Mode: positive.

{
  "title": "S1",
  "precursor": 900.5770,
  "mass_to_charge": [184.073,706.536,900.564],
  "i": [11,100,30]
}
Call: Likely the lipid SHexCer 40:2;O3 (C46H87NO12S, [M+Na]+). This ion alone may not settle the call. Confidence 0.82. Observed at 371 s.

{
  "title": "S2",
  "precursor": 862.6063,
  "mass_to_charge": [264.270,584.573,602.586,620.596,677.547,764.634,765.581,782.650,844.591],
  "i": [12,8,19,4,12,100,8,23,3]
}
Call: Composition C46H88NO11S+; not identified further. Observed at 373 s.

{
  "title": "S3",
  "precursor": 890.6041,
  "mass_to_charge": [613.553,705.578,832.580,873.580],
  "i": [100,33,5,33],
  "ann": ["C41H73O3+","C40H82O7P+","",""]
}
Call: Likely the lipid PI O-38:4 (C47H85O12P, [M+NH4]+). Confidence 0.74. Observed at 374 s.

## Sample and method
Organism or sample type: Mus musculus
This injection: material: sciatic nerve; time: 36 weeks of age; treatment: high-fat diet (54% kcal lard); genotype: db/+ heterozygote; strain: BL6 (C57BL/6J); method: QTOF positive mode
Project: Metabolomics Workbench ST000780 - GNPS - High fat diet and sciatic nerves functions
